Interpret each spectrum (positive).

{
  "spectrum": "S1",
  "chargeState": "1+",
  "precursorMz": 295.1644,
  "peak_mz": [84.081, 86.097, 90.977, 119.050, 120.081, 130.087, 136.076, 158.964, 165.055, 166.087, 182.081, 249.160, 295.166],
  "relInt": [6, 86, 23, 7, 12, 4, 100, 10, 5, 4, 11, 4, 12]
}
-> [M+H]+ of C15H22N2O4; probably Ile-Tyr, CCC(C)C(N)C(=O)NC(Cc1ccc(O)cc1)C(=O)O or a near isomer. It comes off at 169 s.
Fragment ions: 295.166 precursor | 249.160 C14H21N2O2+ loss of CH2O2 | 182.081 C9H12NO3+ | 166.087 C9H12NO2+ | 165.055 C9H9O3+ | 136.076 C8H10NO+ | 130.087 C6H12NO2+ | 120.081 C8H10N+ | 119.050 C8H7O+ | 86.097 C5H12N+ | 84.081 C5H10N+
Chance of each structure for C15H22N2O4 [M+H]+: H-Leu-Tyr-OH, CC(C)CC(N)C(=O)NC(Cc1ccc(O)cc1)C(=O)O: 30% | Ile-Tyr, CCC(C)C(N)C(=O)NC(Cc1ccc(O)cc1)C(=O)O: 6% | H-Tyr-Leu-OH, CC(C)CC(NC(=O)C(N)Cc1ccc(O)cc1)C(=O)O: 6% | not listed: 58%

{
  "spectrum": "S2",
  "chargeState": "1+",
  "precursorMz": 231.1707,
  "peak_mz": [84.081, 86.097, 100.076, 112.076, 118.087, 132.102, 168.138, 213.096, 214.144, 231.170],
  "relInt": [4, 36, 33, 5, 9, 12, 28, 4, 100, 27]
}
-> [M+H]+ of C11H22N2O3; a weak lead is 2-(5-aminopentanoylamino)-4-methylpentanoic acid, CC(C)CC(NC(=O)CCCCN)C(=O)O or something close to it. Class: Carboxylic acids and derivatives. It comes off at 171 s.
Fragment ions: 231.170 precursor | 214.144 C11H20NO3+ loss of NH3 | 168.138 C10H18NO+ loss of CH5NO2 | 132.102 C6H14NO2+ loss of C5H9NO | 118.087 C5H12NO2+ | 112.076 C6H10NO+ | 100.076 C5H10NO+ | 86.097 C5H12N+ | 84.081 C5H10N+
Chance of each structure for C11H22N2O3 [M+H]+: 2-(5-aminopentanoylamino)-4-methylpentanoic acid, CC(C)CC(NC(=O)CCCCN)C(=O)O: 63% | not listed: 37%

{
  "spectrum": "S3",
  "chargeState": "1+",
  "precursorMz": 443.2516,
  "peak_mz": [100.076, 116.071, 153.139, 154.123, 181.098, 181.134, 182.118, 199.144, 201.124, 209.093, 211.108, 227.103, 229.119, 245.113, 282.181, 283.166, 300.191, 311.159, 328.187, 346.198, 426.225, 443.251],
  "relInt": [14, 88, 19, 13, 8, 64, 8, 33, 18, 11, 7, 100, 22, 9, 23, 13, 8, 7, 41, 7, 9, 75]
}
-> Ion C20H35N4O7+, likely [M+H]+ of C20H34N4O7; structure open. It comes off at 173 s.
Fragment ions: 443.251 precursor | 426.225 C20H32N3O7+ loss of NH3 | 346.198 C15H28N3O6+ loss of C5H7NO | 328.187 C15H26N3O5+ | 283.166 C14H23N2O4+ | 282.181 C14H24N3O3+ | 245.113 C10H17N2O5+ | 229.119 C10H17N2O4+ | 227.103 C10H15N2O4+ | 211.108 C10H15N2O3+ | 209.093 C10H13N2O3+ | 201.124 C9H17N2O3+ | 199.144 C10H19N2O2+ | 182.118 C10H16NO2+ | 181.134 C10H17N2O+ | 181.098 C9H13N2O2+ | 154.123 C9H16NO+ | 153.139 C9H17N2+ | 116.071 C5H10NO2+ | 100.076 C5H10NO+

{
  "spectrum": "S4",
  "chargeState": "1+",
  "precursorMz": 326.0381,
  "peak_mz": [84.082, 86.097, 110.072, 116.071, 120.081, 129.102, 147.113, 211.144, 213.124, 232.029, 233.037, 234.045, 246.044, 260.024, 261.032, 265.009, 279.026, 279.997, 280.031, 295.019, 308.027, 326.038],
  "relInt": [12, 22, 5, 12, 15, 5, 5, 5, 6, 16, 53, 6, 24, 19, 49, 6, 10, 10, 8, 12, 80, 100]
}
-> Likely Urothion, CSc1c(C(O)CO)sc2nc3nc(N)[nH]c(=O)c3nc12 (C11H11N5O3S2, [M+H]+). It comes off at 176 s.
Fragment ions: 326.038 precursor | 308.027 C11H10N5O2S2+ loss of H2O | 295.019 C10H9N5O2S2+• | 279.997 C9H6N5O2S2+ loss of C2H6O | 279.026 C10H9N5OS2+• | 261.032 C10H7N5O2S+• | 260.024 C10H6N5O2S+ loss of CH6OS | 246.044 C10H8N5OS+ loss of CH4O2S | 234.045 C9H8N5OS+ loss of C2H4O2S | 233.037 C9H7N5OS+• | 232.029 C9H6N5OS+ loss of C2H6O2S | 120.081 C8H10N+ | 110.072 C5H8N3+
Chance of each structure for C11H11N5O3S2 [M+H]+: Urothion, CSc1c(C(O)CO)sc2nc3nc(N)[nH]c(=O)c3nc12: 76% | not listed: 24%

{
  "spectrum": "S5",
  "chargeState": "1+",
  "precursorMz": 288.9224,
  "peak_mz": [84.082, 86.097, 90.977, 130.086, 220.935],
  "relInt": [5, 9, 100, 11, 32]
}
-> Likely inorganic or metal-containing ion. It comes off at 182 s.

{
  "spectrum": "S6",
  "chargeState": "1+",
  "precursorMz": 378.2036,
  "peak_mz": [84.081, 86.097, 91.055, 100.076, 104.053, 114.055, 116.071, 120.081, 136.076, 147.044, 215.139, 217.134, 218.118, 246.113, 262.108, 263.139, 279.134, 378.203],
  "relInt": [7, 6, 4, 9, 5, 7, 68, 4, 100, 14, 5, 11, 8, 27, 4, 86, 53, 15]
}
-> [M+H]+ of C19H27N3O5; a weak lead is Val-Tyr-Pro, CC(C)C(N)C(=O)NC(Cc1ccc(O)cc1)C(=O)N1CCCC1C(=O)O or something close to it. Class: Carboxylic acids and derivatives. It comes off at 185 s.
Fragment ions: 378.203 precursor | 279.134 C14H19N2O4+ loss of C5H9NO | 263.139 C14H19N2O3+ | 262.108 C14H16NO4+ | 246.113 C14H16NO3+ | 218.118 C13H16NO2+ | 217.134 C13H17N2O+ | 215.139 C10H19N2O3+ | 147.044 C9H7O2+ | 136.076 C8H10NO+ | 120.081 C8H10N+ | 116.071 C5H10NO2+ | 114.055 C5H8NO2+ | 100.076 C5H10NO+ | 91.055 C7H7+ | 86.097 C5H12N+ | 84.081 C5H10N+
Chance of each structure for C19H27N3O5 [M+H]+: Val-Tyr-Pro, CC(C)C(N)C(=O)NC(Cc1ccc(O)cc1)C(=O)N1CCCC1C(=O)O: 13% | NCCCCC(=O)NC(Cc1ccc(O)cc1)C(=O)N1CCCC1C(=O)O (in silico): 11% | Tyr-Val-Pro, CC(C)C(NC(=O)C(N)Cc1ccc(O)cc1)C(=O)N1CCCC1C(=O)O: 7% | not listed: 69%

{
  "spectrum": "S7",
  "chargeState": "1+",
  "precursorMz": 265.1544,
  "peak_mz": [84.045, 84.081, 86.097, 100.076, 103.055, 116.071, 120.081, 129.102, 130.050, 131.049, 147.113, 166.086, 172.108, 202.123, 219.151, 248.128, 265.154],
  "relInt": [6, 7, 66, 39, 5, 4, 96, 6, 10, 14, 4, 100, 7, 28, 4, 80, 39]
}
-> [M+H]+ of C14H20N2O3; best candidate, uncertain: 2-(5-aminopentanoylamino)-3-phenylpropanoic acid, NCCCCC(=O)NC(Cc1ccccc1)C(=O)O. It comes off at 188 s.
Fragment ions: 265.154 precursor | 248.128 C14H18NO3+ loss of NH3 | 202.123 C13H16NO+ loss of CH5NO2 | 166.086 C9H12NO2+ loss of C5H9NO | 147.113 C6H15N2O2+ | 131.049 C9H7O+ | 130.050 C5H8NO3+ | 129.102 C6H13N2O+ | 120.081 C8H10N+ | 116.071 C5H10NO2+ | 103.055 C8H7+ | 100.076 C5H10NO+ | 86.097 C5H12N+ | 84.081 C5H10N+ | 84.045 C4H6NO+
Chance of each structure for C14H20N2O3 [M+H]+: 2-(5-aminopentanoylamino)-3-phenylpropanoic acid, NCCCCC(=O)NC(Cc1ccccc1)C(=O)O: 57% | not listed: 43%

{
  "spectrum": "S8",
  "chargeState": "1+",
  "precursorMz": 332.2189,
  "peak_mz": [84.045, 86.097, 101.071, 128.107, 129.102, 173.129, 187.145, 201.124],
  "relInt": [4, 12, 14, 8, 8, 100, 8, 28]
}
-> Ion C15H30N3O5+, likely [M+H]+ of C15H29N3O5; structure open. It comes off at 194 s.
Fragment ions: 201.124 C9H17N2O3+ | 187.145 C9H19N2O2+ | 173.129 C8H17N2O2+ | 129.102 C6H13N2O+ | 128.107 C7H14NO+ | 101.071 C4H9N2O+ | 86.097 C5H12N+ | 84.045 C4H6NO+
Chance of each structure for C15H29N3O5 [M+H]+: Thr-Val-Leu, CC(C)CC(NC(=O)C(NC(=O)C(N)C(C)O)C(C)C)C(=O)O: 21% | Thr-Val-Ile, CCC(C)C(NC(=O)C(NC(=O)C(N)C(C)O)C(C)C)C(=O)O: 9% | not listed: 70%

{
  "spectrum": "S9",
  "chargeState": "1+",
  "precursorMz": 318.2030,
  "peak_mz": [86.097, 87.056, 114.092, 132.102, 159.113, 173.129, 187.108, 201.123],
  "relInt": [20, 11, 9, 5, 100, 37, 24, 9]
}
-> Ion C14H28N3O5+, likely [M+H]+ of C14H27N3O5; structure open. It comes off at 195 s.
Fragment ions: 201.123 C9H17N2O3+ | 187.108 C8H15N2O3+ | 173.129 C8H17N2O2+ | 159.113 C7H15N2O2+ | 132.102 C6H14NO2+ | 114.092 C6H12NO+ | 87.056 C3H7N2O+ | 86.097 C5H12N+
Chance of each structure for C14H27N3O5 [M+H]+: Ser-Val-Leu, CC(C)CC(NC(=O)C(NC(=O)C(N)CO)C(C)C)C(=O)O: 25% | Ser-Val-Ile, CCC(C)C(NC(=O)C(NC(=O)C(N)CO)C(C)C)C(=O)O: 12% | not listed: 63%

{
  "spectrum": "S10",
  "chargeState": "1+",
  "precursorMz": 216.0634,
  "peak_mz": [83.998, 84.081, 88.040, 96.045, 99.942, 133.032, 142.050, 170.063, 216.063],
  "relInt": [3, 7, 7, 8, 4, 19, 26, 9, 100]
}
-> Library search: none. No formula scored well. By mass alone: 142.050 C6H8NO3+, 96.045 C5H6NO+, 88.040 C3H6NO2+. It comes off at 199 s.

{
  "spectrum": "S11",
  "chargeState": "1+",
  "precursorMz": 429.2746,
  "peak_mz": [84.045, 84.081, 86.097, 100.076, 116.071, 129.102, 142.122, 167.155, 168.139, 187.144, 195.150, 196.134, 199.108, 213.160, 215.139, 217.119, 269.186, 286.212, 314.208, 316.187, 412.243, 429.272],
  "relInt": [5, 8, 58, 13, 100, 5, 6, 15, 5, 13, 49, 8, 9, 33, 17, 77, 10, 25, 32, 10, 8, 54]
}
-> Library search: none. Candidate ion formulas, none certain: C25H37N2O4+ 0.69. The first would be C25H36N2O4 as [M+H]+. Assuming C25H37N2O4+: main product ions: 269.186 C14H25N2O3+, 217.119 C9H17N2O4+, 215.139 C10H19N2O3+, 213.160 C11H21N2O2+, 199.108 C9H15N2O3+, 196.134 C11H18NO2+, 195.150 C11H19N2O+, 187.144 C9H19N2O2+, 168.139 C10H18NO+, 167.155 C10H19N2+, 142.122 C8H16NO+, 129.102 C6H13N2O+, 116.071 C5H10NO2+, 100.076 C5H10NO+, 86.097 C5H12N+, 84.081 C5H10N+, 84.045 C4H6NO+. It comes off at 200 s.

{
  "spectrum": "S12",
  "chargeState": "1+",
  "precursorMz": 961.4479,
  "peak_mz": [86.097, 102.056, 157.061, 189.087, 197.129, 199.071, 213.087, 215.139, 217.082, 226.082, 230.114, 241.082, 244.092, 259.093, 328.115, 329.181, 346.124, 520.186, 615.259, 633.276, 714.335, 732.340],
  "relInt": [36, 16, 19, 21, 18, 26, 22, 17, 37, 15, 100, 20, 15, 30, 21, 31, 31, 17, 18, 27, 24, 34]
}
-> [M+H]+ of C39H64N10O18; a weak lead is CCC(C)C(NC(=O)C(CCC(=O)O)NC(=O)C(CCC(=O)O)NC(=O)C(CO)NC(=O)C(CO)NC(=O)C(N)CO)C(=O)NC(C(=O)N1CCCC1C(=O)NC(CC(N)=O)C(=O)O)C(C)C or something close to it. It comes off at 207 s.
Fragment ions: 259.093 C10H15N2O6+ | 241.082 C10H13N2O5+ | 230.114 C9H16N3O4+ | 226.082 C9H12N3O4+ | 217.082 C8H13N2O5+ | 215.139 C10H19N2O3+ | 213.087 C9H13N2O4+ | 199.071 C8H11N2O4+ | 197.129 C10H17N2O2+ | 189.087 C7H13N2O4+ | 157.061 C6H9N2O3+ | 102.056 C4H8NO2+ | 86.097 C5H12N+
Chance of each structure for C39H64N10O18 [M+H]+: CCC(C)C(NC(=O)C(CCC(=O)O)NC(=O)C(CCC(=O)O)NC(=O)C(CO)NC(=O)C(CO)NC(=O)C(N)CO)C(=O)NC(C(=O)N1CCCC1C(=O)NC(CC(N)=O)C(=O)O)C(C)C: 12% | CC(C)CC(NC(=O)C(CCC(=O)O)NC(=O)C(CCC(=O)O)NC(=O)C(CO)NC(=O)C(CO)NC(=O)C(N)CO)C(=O)NC(C(=O)N1CCCC1C(=O)NC(CC(N)=O)C(=O)O)C(C)C (in silico): 3% | not listed: 85%

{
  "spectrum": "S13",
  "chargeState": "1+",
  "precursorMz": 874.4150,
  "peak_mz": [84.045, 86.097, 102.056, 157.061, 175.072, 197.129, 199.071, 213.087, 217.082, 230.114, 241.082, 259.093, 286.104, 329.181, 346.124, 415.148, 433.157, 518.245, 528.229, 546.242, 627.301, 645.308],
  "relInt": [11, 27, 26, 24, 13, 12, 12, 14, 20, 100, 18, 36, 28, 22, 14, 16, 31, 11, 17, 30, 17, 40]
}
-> Ion C36H60N9O16+, likely [M+H]+ of C36H59N9O16; structure open. This scan alone may not settle the call. It comes off at 209 s.
Fragment ions: 286.104 C11H16N3O6+ | 259.093 C10H15N2O6+ | 241.082 C10H13N2O5+ | 230.114 C9H16N3O4+ | 217.082 C8H13N2O5+ | 213.087 C9H13N2O4+ | 199.071 C8H11N2O4+ | 197.129 C10H17N2O2+ | 175.072 C6H11N2O4+ | 157.061 C6H9N2O3+ | 102.056 C4H8NO2+ | 86.097 C5H12N+ | 84.045 C4H6NO+

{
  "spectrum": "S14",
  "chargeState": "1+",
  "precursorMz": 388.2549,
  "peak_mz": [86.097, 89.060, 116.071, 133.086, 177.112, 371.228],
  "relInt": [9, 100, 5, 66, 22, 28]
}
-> Likely Octaethylene glycol, OCCOCCOCCOCCOCCOCCOCCOCCO (C16H34O9, [M+NH4]+). Class: Organooxygen compounds. It comes off at 211 s.
Fragment ions: 371.228 C16H35O9+ loss of NH3 | 177.112 C8H17O4+ (piece *CCOCCOCCOCCO) | 133.086 C6H13O3+ (piece *CCOCCOCCO) | 89.060 C4H9O2+ (piece *CCOCCO)
Chance of each structure for C16H34O9 [M+NH4]+: Octaethylene glycol, OCCOCCOCCOCCOCCOCCOCCOCCO: 90% | not listed: 10%

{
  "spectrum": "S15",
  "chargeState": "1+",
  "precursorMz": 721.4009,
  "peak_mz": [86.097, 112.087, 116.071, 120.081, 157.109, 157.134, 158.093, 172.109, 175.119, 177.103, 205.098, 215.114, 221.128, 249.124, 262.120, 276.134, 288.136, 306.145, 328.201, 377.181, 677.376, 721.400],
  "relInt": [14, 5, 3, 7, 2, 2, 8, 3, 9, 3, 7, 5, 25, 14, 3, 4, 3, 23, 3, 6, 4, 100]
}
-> Best ion formula, uncertain: C32H53N10O9+. It comes off at 215 s.
Fragment ions: 721.400 precursor | 677.376 C30H49N10O8+ loss of C2H4O | 328.201 C15H22N9+ | 306.145 C15H20N3O4+ | 276.134 C12H16N6O2+• | 262.120 C13H16N3O3+ | 249.124 C13H17N2O3+ | 221.128 C12H17N2O2+ | 215.114 C8H15N4O3+ | 205.098 C11H13N2O2+ | 177.103 C10H13N2O+ | 175.119 C6H15N4O2+ | 172.109 C7H14N3O2+ | 158.093 C6H12N3O2+ | 157.134 C8H17N2O+ | 157.109 C6H13N4O+ | 120.081 C8H10N+ | 116.071 C5H10NO2+ | 112.087 C5H10N3+ | 86.097 C5H12N+
Chance of each structure for C32H52N10O9 [M+H]+: CC(C)CC(NC(=O)C(C)NC(=O)CNC(=O)C(Cc1ccccc1)NC(=O)C(N)C(C)O)C(=O)NCC(=O)NC(CCCN=C(N)N)C(=O)O (in silico): 15% | not listed: 85%

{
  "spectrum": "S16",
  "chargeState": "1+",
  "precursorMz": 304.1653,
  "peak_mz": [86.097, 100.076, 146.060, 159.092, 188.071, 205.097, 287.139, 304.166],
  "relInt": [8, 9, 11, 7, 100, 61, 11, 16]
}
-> [M+H]+ of C16H21N3O3; a weak lead is Val-trp, CC(C)C(N)C(=O)NC(Cc1c[nH]c2ccccc12)C(=O)O or something close to it. It comes off at 216 s.
Fragment ions: 304.166 precursor | 287.139 C16H19N2O3+ loss of NH3 | 205.097 C11H13N2O2+ loss of C5H9NO | 188.071 C11H10NO2+ | 159.092 C10H11N2+ | 146.060 C9H8NO+ | 100.076 C5H10NO+ | 86.097 C5H12N+
Chance of each structure for C16H21N3O3 [M+H]+: Val-trp, CC(C)C(N)C(=O)NC(Cc1c[nH]c2ccccc12)C(=O)O: 62% | 2-(2-aminopentanoylamino)-3-(1H-indol-3-yl)propanoic acid, CCCC(N)C(=O)NC(Cc1c[nH]c2ccccc12)C(=O)O: 5% | NCCCCC(=O)NC(Cc1c[nH]c2ccccc12)C(=O)O (in silico): 3% | not listed: 30%

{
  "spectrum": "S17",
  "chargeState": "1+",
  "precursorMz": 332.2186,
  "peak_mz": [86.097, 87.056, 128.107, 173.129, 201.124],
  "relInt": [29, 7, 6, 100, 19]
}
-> [M+H]+ of C15H29N3O5; a weak lead is Ser-Ile-Leu, CCC(C)C(NC(=O)C(N)CO)C(=O)NC(CC(C)C)C(=O)O or something close to it. It comes off at 224 s.
Fragment ions: 201.124 C9H17N2O3+ | 173.129 C8H17N2O2+ | 128.107 C7H14NO+ | 87.056 C3H7N2O+ | 86.097 C5H12N+
Chance of each structure for C15H29N3O5 [M+H]+: Ser-Ile-Ile, CCC(C)C(NC(=O)C(NC(=O)C(N)CO)C(C)CC)C(=O)O: 16% | Ser-Ile-Leu, CCC(C)C(NC(=O)C(N)CO)C(=O)NC(CC(C)C)C(=O)O: 10% | Ser-Leu-Leu, CC(C)CC(NC(=O)C(CC(C)C)NC(=O)C(N)CO)C(=O)O: 4% | Ser-Leu-Ile, CCC(C)C(NC(=O)C(CC(C)C)NC(=O)C(N)CO)C(=O)O: 4% | not listed: 66%

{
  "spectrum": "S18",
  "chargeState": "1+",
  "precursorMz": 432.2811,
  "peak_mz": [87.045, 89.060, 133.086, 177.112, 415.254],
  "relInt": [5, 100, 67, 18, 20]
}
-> Likely Nonaethylene glycol, OCCOCCOCCOCCOCCOCCOCCOCCOCCO (C18H38O10, [M+NH4]+). Class: Organooxygen compounds. It comes off at 226 s.
Fragment ions: 415.254 C18H39O10+ loss of NH3 | 177.112 C8H17O4+ (piece *CCOCCOCCOCCO) | 133.086 C6H13O3+ (piece *CCOCCOCCO) | 89.060 C4H9O2+ (piece *CCOCCO) | 87.045 C4H7O2+
Chance of each structure for C18H38O10 [M+NH4]+: Nonaethylene glycol, OCCOCCOCCOCCOCCOCCOCCOCCOCCO: 88% | not listed: 12%

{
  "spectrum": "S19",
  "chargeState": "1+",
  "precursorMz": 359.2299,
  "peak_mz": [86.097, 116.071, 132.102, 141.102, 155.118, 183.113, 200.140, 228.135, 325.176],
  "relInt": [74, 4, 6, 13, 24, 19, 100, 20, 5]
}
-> [M+H]+ of C16H30N4O5; a weak lead is Asn-Leu-Ile, CCC(C)C(NC(=O)C(CC(C)C)NC(=O)C(N)CC(N)=O)C(=O)O or something close to it. Class: Polypeptides. It comes off at 231 s.
Fragment ions: 228.135 C10H18N3O3+ | 200.140 C9H18N3O2+ | 183.113 C9H15N2O2+ | 155.118 C8H15N2O+ | 141.102 C7H13N2O+ | 132.102 C6H14NO2+ | 116.071 C5H10NO2+ | 86.097 C5H12N+

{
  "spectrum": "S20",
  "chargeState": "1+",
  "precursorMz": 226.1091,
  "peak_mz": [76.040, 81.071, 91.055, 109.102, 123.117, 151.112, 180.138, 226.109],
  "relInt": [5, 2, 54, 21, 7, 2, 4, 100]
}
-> Likely N-Benzyladenine, c1ccc(CNc2ncnc3nc[nH]c23)cc1 (C12H11N5, [M+H]+). Class: Imidazopyrimidines. It comes off at 234 s.
Fragment ions: 226.109 precursor | 91.055 C7H7+ benzyl/tropylium | 81.071 C6H9+
Chance of each structure for C12H11N5 [M+H]+: N-Benzyladenine, c1ccc(CNc2ncnc3nc[nH]c23)cc1: 86% | not listed: 14%

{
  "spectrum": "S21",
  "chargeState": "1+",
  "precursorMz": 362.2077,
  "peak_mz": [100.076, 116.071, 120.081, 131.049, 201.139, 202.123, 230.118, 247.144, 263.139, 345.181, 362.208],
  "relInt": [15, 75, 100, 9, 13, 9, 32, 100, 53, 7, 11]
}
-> [M+H]+ of C19H27N3O4; a weak lead is Val-Phe-Pro, CC(C)C(N)C(=O)NC(Cc1ccccc1)C(=O)N1CCCC1C(=O)O or something close to it. Class: Carboxylic acids and derivatives. It comes off at 237 s.
Fragment ions: 362.208 precursor | 345.181 C19H25N2O4+ loss of NH3 | 263.139 C14H19N2O3+ loss of C5H9NO | 247.144 C14H19N2O2+ | 230.118 C14H16NO2+ | 202.123 C13H16NO+ | 201.139 C13H17N2+ | 131.049 C9H7O+ | 120.081 C8H10N+ | 116.071 C5H10NO2+ | 100.076 C5H10NO+

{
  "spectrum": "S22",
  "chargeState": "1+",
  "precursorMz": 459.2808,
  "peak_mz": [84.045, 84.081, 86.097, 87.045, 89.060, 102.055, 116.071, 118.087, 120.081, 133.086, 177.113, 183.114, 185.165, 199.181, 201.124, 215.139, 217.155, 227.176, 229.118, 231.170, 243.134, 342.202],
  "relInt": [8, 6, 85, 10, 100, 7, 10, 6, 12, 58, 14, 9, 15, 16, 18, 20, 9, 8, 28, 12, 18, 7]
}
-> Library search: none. No formula scored well. By mass alone: 133.086 C6H13O3+, 120.081 C8H10N+, 118.087 C5H12NO2+, 116.071 C5H10NO2+, 102.055 C4H8NO2+, 89.060 C4H9O2+, 87.045 C4H7O2+, 86.097 C5H12N+, 84.081 C5H10N+, 84.045 C4H6NO+. Commonly read as 133.086 (polyethylene glycol unit), 89.060 (polyethylene glycol unit), 86.097 (leucine or isoleucine immonium), though other structures fit. It comes off at 238 s.

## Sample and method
Species: Mus musculus
Mass spectrometer: Q Exactive
Preparation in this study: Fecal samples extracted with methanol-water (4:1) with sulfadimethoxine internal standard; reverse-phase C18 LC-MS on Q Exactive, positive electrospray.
This injection: health: healthy; method: C18 reverse phase, positive ESI, Q Exactive; extract: methanol-water (4:1); material: feces
Data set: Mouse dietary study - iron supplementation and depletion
